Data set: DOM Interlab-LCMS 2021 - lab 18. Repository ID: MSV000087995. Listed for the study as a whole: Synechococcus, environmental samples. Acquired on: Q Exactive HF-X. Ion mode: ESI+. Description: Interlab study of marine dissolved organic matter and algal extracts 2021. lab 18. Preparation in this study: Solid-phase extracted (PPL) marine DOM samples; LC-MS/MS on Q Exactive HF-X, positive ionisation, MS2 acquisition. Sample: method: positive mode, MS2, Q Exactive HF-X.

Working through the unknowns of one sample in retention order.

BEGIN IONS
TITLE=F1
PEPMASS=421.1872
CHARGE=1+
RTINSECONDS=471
211.1118 138 C15H15O+
215.1073 138 C14H15O2+
227.1067 160 C15H15O2+ (loss of C7H14O6)
241.1229 146 C16H17O2+ (loss of C6H12O6)
253.1223 144 C17H17O2+ (loss of C5H12O6)
255.1015 150 C16H15O3+ (loss of C6H14O5)
255.1380 159 C17H19O2+ (loss of C5H10O6)
257.1171 137 C16H17O3+ (loss of C6H12O5)
269.1174 163 C17H17O3+ (loss of C5H12O5)
273.1128 138 C16H17O4+ (loss of C6H12O4)
283.1333 193 C18H19O3+ (loss of C4H10O5)
285.1488 159 C18H21O3+ (loss of C4H8O5)
287.1282 157 C17H19O4+ (loss of C5H10O4)
297.1119 134
297.1490 137 C19H21O3+ (loss of C3H8O5)
301.1429 163 C18H21O4+ (loss of C4H8O4)
311.1297 161 C19H19O4+ (loss of C3H10O4)
313.1436 165 C19H21O4+ (loss of C3H8O4)
327.1588 140 C20H23O4+ (loss of C2H6O4)
329.1381 178 C19H21O5+ (loss of C3H8O3)
343.1548 184 C20H23O5+ (loss of C2H6O3)
361.1261 136
371.1501 147 C21H23O6+ (loss of CH6O2)
389.1578 193
403.1754 200 C22H27O7+ (loss of H2O)
419.1682 316
419.2057 205
421.1840 999 C22H29O8+ precursor
END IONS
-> Ion formula probably C22H29O8+. Estimated probability 0.81.
Ranked candidates for C22H28O8 [M+H]+: COC(=O)C(CC=O)C1(C)CCC2C(=O)OC(c3ccoc3)CC2(C)C1C(=O)OC: 0.13; not listed: 0.87

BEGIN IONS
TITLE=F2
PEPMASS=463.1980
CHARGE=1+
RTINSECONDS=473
81.0706 111 C6H9+
109.0653 99 C7H9O+
119.0859 101 C9H11+
135.0808 100 C9H11O+
175.0757 101 C11H11O2+
185.0964 98 C13H13O+
201.0913 112 C13H13O2+
215.1073 108 C14H15O2+
239.1071 102 C16H15O2+
267.1381 98 C18H19O2+ (loss of C6H12O7)
271.1327 102 C17H19O3+ (loss of C7H12O6)
299.1274 131 C18H19O4+ (loss of C6H12O5)
313.1440 107 C19H21O4+ (loss of C5H10O5)
325.1439 101 C20H21O4+ (loss of C4H10O5)
339.1235 104
341.1385 108 C20H21O5+ (loss of C4H10O4)
371.1491 103 C21H23O6+ (loss of C3H8O3)
378.1581 116
385.1672 121 C22H25O6+ (loss of C2H6O3)
403.1752 131 C22H27O7+ (loss of C2H4O2)
413.1599 105 C23H25O7+ (loss of CH6O2)
429.1908 100
431.1704 175 C23H27O8+ (loss of CH4O)
432.1705 104
445.1849 154 C24H29O8+ (loss of H2O)
461.1785 185
461.2169 143
463.1946 999 C24H31O9+ precursor
END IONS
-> Ion formula probably C24H31O9+. Estimated probability 0.81.
Ranked candidates for C24H30O9 [M+H]+: COC(=O)C1CC(OC(C)=O)C(=O)C2C1(C)CCC1C(=O)OC(C(O)c3ccco3)CC12C: 0.13; not listed: 0.87

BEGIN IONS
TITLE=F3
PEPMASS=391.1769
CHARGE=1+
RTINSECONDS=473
157.1012 167 C12H13+
183.1169 174 C14H15+
185.0960 187 C13H13O+
201.0912 170 C13H13O2+ (loss of C8H14O5)
211.1120 350 C15H15O+ (loss of C6H12O6)
227.1068 168 C15H15O2+ (loss of C6H12O5)
229.1222 165 C15H17O2+ (loss of C6H10O5)
241.1223 173 C16H17O2+ (loss of C5H10O5)
243.1380 168 C16H19O2+ (loss of C5H8O5)
255.1019 186 C16H15O3+ (loss of C5H12O4)
255.1378 183 C17H19O2+ (loss of C4H8O5)
257.1178 202 C16H17O3+ (loss of C5H10O4)
269.1540 184 C18H21O2+ (loss of C3H6O5)
271.0964 175 C16H15O4+ (loss of C5H12O3)
271.1331 229 C17H19O3+ (loss of C4H8O4)
285.1124 206 C17H17O4+ (loss of C4H10O3)
299.1281 223 C18H19O4+ (loss of C3H8O3)
313.1446 232 C19H21O4+ (loss of C2H6O3)
317.1375 189 C18H21O5+ (loss of C3H6O2)
331.1528 272
336.1725 999
338.1692 260
354.1833 328
359.1488 260 C20H23O6+ (loss of CH4O)
372.1503 356
389.1567 190
389.1940 211
391.1735 900 C21H27O7+ precursor
END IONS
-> C21H27O7+; most likely C21H26O7 as [M+H]+. No structure assigned. Estimated probability 0.92.

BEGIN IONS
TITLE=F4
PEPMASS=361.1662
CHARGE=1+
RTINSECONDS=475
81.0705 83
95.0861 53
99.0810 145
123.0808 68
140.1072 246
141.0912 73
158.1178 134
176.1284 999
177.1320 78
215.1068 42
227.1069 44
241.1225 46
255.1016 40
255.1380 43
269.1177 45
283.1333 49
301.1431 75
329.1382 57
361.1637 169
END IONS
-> Ion formula probably C20H25O6+. Some main peaks are unassigned, so the spectrum may be mixed.

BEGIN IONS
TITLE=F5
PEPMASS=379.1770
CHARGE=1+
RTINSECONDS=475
199.1118 377 C14H15O+ (loss of C6H12O6)
213.0915 336 C14H13O2+ (loss of C6H14O5)
215.1066 354 C14H15O2+ (loss of C6H12O5)
227.1069 358 C15H15O2+ (loss of C5H12O5)
229.1228 345 C15H17O2+ (loss of C5H10O5)
241.1224 478 C16H17O2+ (loss of C4H10O5)
245.1178 417 C15H17O3+ (loss of C5H10O4)
257.1177 332 C16H17O3+ (loss of C4H10O4)
259.0970 351 C15H15O4+ (loss of C5H12O3)
259.1333 466 C16H19O3+ (loss of C4H8O4)
271.1328 317 C17H19O3+ (loss of C3H8O4)
273.1121 339 C16H17O4+ (loss of C4H10O3)
273.1490 331 C17H21O3+ (loss of C3H6O4)
285.1485 376 C18H21O3+ (loss of C2H6O4)
286.2166 446
287.1277 490 C17H19O4+ (loss of C3H8O3)
301.1442 409 C18H21O4+ (loss of C2H6O3)
303.1224 334 C17H19O5+ (loss of C3H8O2)
318.2196 529
319.1531 500 C18H23O5+ (loss of C2H4O2)
329.1389 345 C19H21O5+ (loss of CH6O2)
346.2381 432
347.1488 489 C19H23O6+ (loss of CH4O)
361.1646 392 C20H25O6+ (loss of H2O)
363.1797 326
377.1578 565
377.1954 409
379.1736 999 C20H27O7+ precursor
END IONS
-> C20H27O7+; most likely C20H26O7 as [M+H]+. No structure assigned. Estimated probability 0.72.

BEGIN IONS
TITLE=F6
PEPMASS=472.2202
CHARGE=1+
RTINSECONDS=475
95.0497 509 C6H7O+
95.0860 493 C7H11+
109.0653 585 C7H9O+
135.0806 587 C9H11O+
153.0549 541 C8H9O3+
167.0705 583 C9H11O3+
173.0962 510 C12H13O+
175.0756 584 C11H11O2+
181.0861 489 C10H13O3+
201.0911 569 C13H13O2+
205.0862 511 C12H13O3+
217.0859 506 C13H13O3+
231.1017 530 C14H15O3+
243.1012 493 C15H15O3+
265.1220 566
269.1173 542
271.1331 502
273.1124 532
285.1123 590
287.1276 530
331.1176 573
345.1334 568 C19H21O6+ (loss of C3H13NO4)
361.1283 507 C19H21O7+ (loss of C3H13NO3)
363.1443 522 C19H23O7+ (loss of C3H11NO3)
377.1589 687 C20H25O7+ (loss of C2H9NO3)
391.1390 545 C20H23O8+ (loss of C2H11NO2)
405.1534 647 C21H25O8+ (loss of CH9NO2)
423.1656 999 C21H27O9+ (loss of CH7NO)
END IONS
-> Ion formula probably C22H34NO10+. Estimated probability 0.51.

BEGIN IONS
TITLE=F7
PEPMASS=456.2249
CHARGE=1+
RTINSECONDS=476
83.0498 474 C5H7O+
109.0653 441 C7H9O+
135.0807 433 C9H11O+
173.0965 443 C12H13O+
177.0913 440 C11H13O2+
189.0913 522 C12H13O2+
201.0914 494 C13H13O2+
215.1072 562 C14H15O2+
227.1070 462 C15H15O2+
229.1228 477 C15H17O2+
243.1023 444 C15H15O3+
245.1173 427 C15H17O3+
257.1174 449
271.0968 474
271.1329 439
285.1125 450
287.1274 475
299.1282 632
301.1435 538
317.1379 445
329.1384 549 C19H21O5+ (loss of C3H13NO4)
361.1649 526 C20H25O6+ (loss of C2H9NO3)
363.1438 511 C19H23O7+ (loss of C3H11NO2)
389.1586 652 C21H25O7+ (loss of CH9NO2)
394.2013 999 C21H30O7+•
407.1705 825 C21H27O8+ (loss of CH7NO)
421.1856 634 C22H29O8+ (loss of H2O + NH3)
423.1659 469
END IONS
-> Ion formula probably C22H34NO9+. Estimated probability 0.54.

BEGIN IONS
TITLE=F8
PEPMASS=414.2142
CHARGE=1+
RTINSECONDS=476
73.0655 999 C4H9O+
107.0861 377 C8H11+
119.0859 415 C9H11+
145.0861 994 C7H13O3+
173.0963 387 C12H13O+
177.0911 435 C11H13O2+
191.1072 375 C12H15O2+
201.0909 399 C13H13O2+
215.1071 472 C14H15O2+ (loss of C6H17NO6)
217.1223 393 C14H17O2+ (loss of C6H15NO6)
227.1065 442 C15H15O2+ (loss of C5H17NO6)
229.0863 379
233.1177 425 C14H17O3+ (loss of C6H15NO5)
243.1022 448
245.1175 504
247.0966 418
259.1339 420
261.1123 525
275.1279 407
287.1288 380 C17H19O4+ (loss of C3H13NO4)
295.1339 386 C19H19O3+ (loss of CH13NO5)
303.1223 501 C17H19O5+ (loss of C3H13NO3)
305.1370 465
319.1540 585 C18H23O5+ (loss of C2H9NO3)
347.1486 483 C19H23O6+ (loss of CH9NO2)
355.1548 495
365.1594 600 C19H25O7+ (loss of CH7NO)
383.1496 384
END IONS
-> Ion formula probably C20H32NO8+. Estimated probability 0.56.

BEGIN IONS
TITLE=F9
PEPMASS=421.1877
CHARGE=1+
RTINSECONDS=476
227.1070 139 C15H15O2+ (loss of C7H14O6)
229.1225 137 C15H17O2+ (loss of C7H12O6)
241.1226 187 C16H17O2+ (loss of C6H12O6)
245.1174 141 C15H17O3+ (loss of C7H12O5)
255.1017 152 C16H15O3+ (loss of C6H14O5)
257.1176 153 C16H17O3+ (loss of C6H12O5)
269.1175 174 C17H17O3+ (loss of C5H12O5)
283.1338 160 C18H19O3+ (loss of C4H10O5)
285.1121 142 C17H17O4+ (loss of C5H12O4)
287.1276 164 C17H19O4+ (loss of C5H10O4)
299.1641 133 C19H23O3+ (loss of C3H6O5)
301.1070 153 C17H17O5+ (loss of C5H12O3)
301.1435 188 C18H21O4+ (loss of C4H8O4)
311.1283 175 C19H19O4+ (loss of C3H10O4)
313.1431 137 C19H21O4+ (loss of C3H8O4)
315.1592 143 C19H23O4+ (loss of C3H6O4)
327.1599 144 C20H23O4+ (loss of C2H6O4)
329.1376 204 C19H21O5+ (loss of C3H8O3)
331.1531 136 C19H23O5+ (loss of C3H6O3)
343.1546 207 C20H23O5+ (loss of C2H6O3)
361.1644 181 C20H25O6+ (loss of C2H4O2)
371.1503 166 C21H23O6+ (loss of CH6O2)
387.1795 143
389.1584 221 C21H25O7+ (loss of CH4O)
403.1756 195 C22H27O7+ (loss of H2O)
419.1689 263
419.2059 157
421.1842 999 C22H29O8+ precursor
END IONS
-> C22H29O8+; most likely C22H28O8 as [M+H]+. No structure assigned. Estimated probability 0.91.
Ranked candidates for C22H28O8 [M+H]+: COC1=C(OC)C(=O)C2(C)C(C1)CC1OC(=O)CC3C(CO)=C(OC)C(=O)C2C13C: 0.07; COC(=O)C(CC=O)C1(C)CCC2C(=O)OC(c3ccoc3)CC2(C)C1C(=O)OC: 0.06; not listed: 0.87

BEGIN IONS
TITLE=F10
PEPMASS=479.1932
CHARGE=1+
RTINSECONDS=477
105.0703 138 C8H9+
109.0652 120 C7H9O+
119.0858 148 C9H11+
123.0809 115 C8H11O+
135.0807 135 C9H11O+
143.0857 112 C11H11+
145.1013 117 C11H13+
171.1169 145 C13H15+
173.0962 113 C12H13O+
229.1224 113 C15H17O2+
255.1383 120 C17H19O2+
269.1175 125 C17H17O3+
281.1171 116 C18H17O3+ (loss of C6H14O7)
281.1535 112 C19H21O2+ (loss of C5H10O8)
283.1329 130 C18H19O3+ (loss of C6H12O7)
299.1284 139 C18H19O4+ (loss of C6H12O6)
313.1436 115 C19H21O4+ (loss of C5H10O6)
327.1233 140 C19H19O5+ (loss of C5H12O5)
341.1380 141 C20H21O5+ (loss of C4H10O5)
369.1696 113 C22H25O5+ (loss of C2H6O5)
401.1602 127 C22H25O7+ (loss of C2H6O3)
403.1753 134 C22H27O7+ (loss of C2H4O3)
429.1543 119 C23H25O8+ (loss of CH6O2)
431.1695 142 C23H27O8+ (loss of CH4O2)
447.1656 179 C23H27O9+ (loss of CH4O)
477.1730 220
477.2100 278
479.1891 999 C24H31O10+ precursor
END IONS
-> Ion formula probably C24H31O10+. Estimated probability 0.71.

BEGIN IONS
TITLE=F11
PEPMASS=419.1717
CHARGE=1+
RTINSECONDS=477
135.0805 129 C9H11O+
189.0912 142 C12H13O2+
211.1120 139 C15H15O+
213.0910 134 C14H13O2+
223.1121 130 C16H15O+ (loss of C6H12O7)
227.1066 126 C15H15O2+ (loss of C7H12O6)
253.1221 140 C17H17O2+ (loss of C5H10O6)
267.1016 148 C17H15O3+ (loss of C5H12O5)
267.1380 134 C18H19O2+ (loss of C4H8O6)
269.1178 144 C17H17O3+ (loss of C5H10O5)
271.1331 153 C17H19O3+ (loss of C5H8O5)
273.1122 142 C16H17O4+ (loss of C6H10O4)
281.1175 145 C18H17O3+ (loss of C4H10O5)
283.1332 152 C18H19O3+ (loss of C4H8O5)
297.1490 129 C19H21O3+ (loss of C3H6O5)
299.1280 188 C18H19O4+ (loss of C4H8O4)
311.1287 128 C19H19O4+ (loss of C3H8O4)
313.1436 160 C19H21O4+ (loss of C3H6O4)
327.1233 171 C19H19O5+ (loss of C3H8O3)
327.1597 144 C20H23O4+ (loss of C2H4O4)
341.1402 133 C20H21O5+ (loss of C2H6O3)
357.1696 132 C21H25O5+ (loss of CH2O3)
359.1479 208 C20H23O6+ (loss of C2H4O2)
387.1429 203 C21H23O7+ (loss of CH4O)
417.1531 209
417.1898 330
417.2493 220
419.1684 999 C22H27O8+ precursor
END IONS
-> Ion formula probably C22H27O8+. Estimated probability 0.81.

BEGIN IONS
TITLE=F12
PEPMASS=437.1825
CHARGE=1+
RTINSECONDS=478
167.0703 167 C9H11O3+
241.1222 205 C16H17O2+ (loss of C6H12O7)
243.1384 163 C16H19O2+ (loss of C6H10O7)
245.1175 167 C15H17O3+ (loss of C7H12O6)
255.1381 184 C17H19O2+ (loss of C5H10O7)
257.1179 239 C16H17O3+ (loss of C6H12O6)
269.1169 174 C17H17O3+ (loss of C5H12O6)
271.1328 210 C17H19O3+ (loss of C5H10O6)
283.1332 180 C18H19O3+ (loss of C4H10O6)
285.1129 200 C17H17O4+ (loss of C5H12O5)
299.1281 195 C18H19O4+ (loss of C4H10O5)
301.1432 176 C18H21O4+ (loss of C4H8O5)
313.1428 168 C19H21O4+ (loss of C3H8O5)
327.1231 167 C19H19O5+ (loss of C3H10O4)
329.1380 178 C19H21O5+ (loss of C3H8O4)
343.1541 285 C20H23O5+ (loss of C2H6O4)
345.1334 167 C19H21O6+ (loss of C3H8O3)
361.1637 185 C20H25O6+ (loss of C2H4O3)
371.1493 170 C21H23O6+ (loss of CH6O3)
377.1596 261 C20H25O7+ (loss of C2H4O2)
387.1454 246 C21H23O7+ (loss of CH6O2)
387.1769 166
389.1596 345 C21H25O7+ (loss of CH4O2)
403.1753 224
405.1544 303 C21H25O8+ (loss of CH4O)
435.1638 278
435.1999 299
437.1789 999 C22H29O9+ precursor
END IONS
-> C22H29O9+; most likely C22H28O9 as [M+H]+. No structure assigned. Estimated probability 0.82.

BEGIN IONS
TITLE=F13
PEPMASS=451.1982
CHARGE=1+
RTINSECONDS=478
83.0498 175 C5H7O+
215.1068 200 C14H15O2+
241.1222 190 C16H17O2+
255.1384 175 C17H19O2+ (loss of C6H12O7)
269.1178 185 C17H17O3+ (loss of C6H14O6)
271.1332 199 C17H19O3+ (loss of C6H12O6)
281.1176 174
283.1334 190 C18H19O3+ (loss of C5H12O6)
297.1492 194 C19H21O3+ (loss of C4H10O6)
299.1281 191 C18H19O4+ (loss of C5H12O5)
313.1434 197 C19H21O4+ (loss of C4H10O5)
327.1592 190 C20H23O4+ (loss of C3H8O5)
329.1739 212 C20H25O4+ (loss of C3H6O5)
331.1536 180 C19H23O5+ (loss of C4H8O4)
341.1397 165 C20H21O5+ (loss of C3H10O4)
343.1538 174 C20H23O5+ (loss of C3H8O4)
355.1542 170 C21H23O5+ (loss of C2H8O4)
357.1703 186 C21H25O5+ (loss of C2H6O4)
359.1489 208 C20H23O6+ (loss of C3H8O3)
373.1650 213 C21H25O6+ (loss of C2H6O3)
401.1597 238 C22H25O7+ (loss of CH6O2)
403.1758 215 C22H27O7+ (loss of CH4O2)
417.1911 178
419.1703 246 C22H27O8+ (loss of CH4O)
435.2018 215
449.1795 401
449.2160 212
451.1950 999 C23H31O9+ precursor
END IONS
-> C23H31O9+; most likely C23H30O9 as [M+H]+. No structure assigned. This scan alone may not settle the call. Estimated probability 0.77.

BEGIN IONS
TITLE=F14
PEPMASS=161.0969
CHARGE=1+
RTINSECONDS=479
67.0550 17 C5H7+ (loss of C6H6O)
79.0548 23 C6H7+ (loss of C5H6O)
91.0548 103 C7H7+ (loss of C4H6O)
93.0704 24 C7H9+ (loss of C4H4O)
105.0339 37 C7H5O+ (loss of C4H8)
105.0704 202 C8H9+ (loss of C3H4O)
106.0737 15
107.0496 21 C7H7O+ (loss of C4H6)
107.0860 29 C8H11+ (loss of C3H2O)
115.0545 15 C9H7+ (loss of C2H6O)
117.0702 74 C9H9+ (loss of C2H4O)
119.0495 16 C8H7O+ (loss of C3H6)
119.0859 146 C9H11+ (loss of C2H2O)
128.0623 30 C10H8+•
129.0701 15 C10H9+ (loss of CH4O)
131.0495 16 C9H7O+ (loss of C2H6)
131.0858 105 C10H11+ (loss of CH2O)
132.0890 21
133.0650 100 C9H9O+ (loss of C2H4)
133.1014 204 C10H13+ (loss of CO)
135.0807 34 C9H11O+ (loss of C2H2)
143.0857 104 C11H11+ (loss of H2O)
145.0650 21 C10H9O+ (loss of CH4)
145.1019 21
146.0730 18
159.0807 204
159.1170 251
161.0962 999 C11H13O+ precursor
END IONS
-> The ion is C11H13O+. Estimated probability 1.00.

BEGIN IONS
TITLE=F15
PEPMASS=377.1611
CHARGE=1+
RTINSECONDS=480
185.0964 225 C13H13O+ (loss of C7H12O6)
215.1069 227 C14H15O2+ (loss of C6H10O5)
227.1067 229 C15H15O2+ (loss of C5H10O5)
229.1223 238 C15H17O2+ (loss of C5H8O5)
239.1068 285 C16H15O2+ (loss of C4H10O5)
241.1224 311 C16H17O2+ (loss of C4H8O5)
243.1019 225 C15H15O3+ (loss of C5H10O4)
243.1381 233 C16H19O2+ (loss of C4H6O5)
255.1380 226 C17H19O2+ (loss of C3H6O5)
257.1173 390 C16H17O3+ (loss of C4H8O4)
257.1538 223 C17H21O2+ (loss of C3H4O5)
271.1331 285 C17H19O3+ (loss of C3H6O4)
285.1126 251 C17H17O4+ (loss of C3H8O3)
285.1488 234 C18H21O3+ (loss of C2H4O4)
287.1283 217 C17H19O4+ (loss of C3H6O3)
299.1282 327 C18H19O4+ (loss of C2H6O3)
299.1645 240 C19H23O3+ (loss of CH2O4)
301.1435 314 C18H21O4+ (loss of C2H4O3)
315.1591 220 C19H23O4+ (loss of CH2O3)
317.1384 385 C18H21O5+ (loss of C2H4O2)
317.1737 204
318.2200 287
345.1332 334 C19H21O6+ (loss of CH4O)
345.1692 230
346.2379 202
359.1862 235
375.1786 305
377.1583 999 C20H25O7+ precursor
END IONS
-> C20H25O7+; most likely C20H24O7 as [M+H]+. No structure assigned. Estimated probability 0.86.
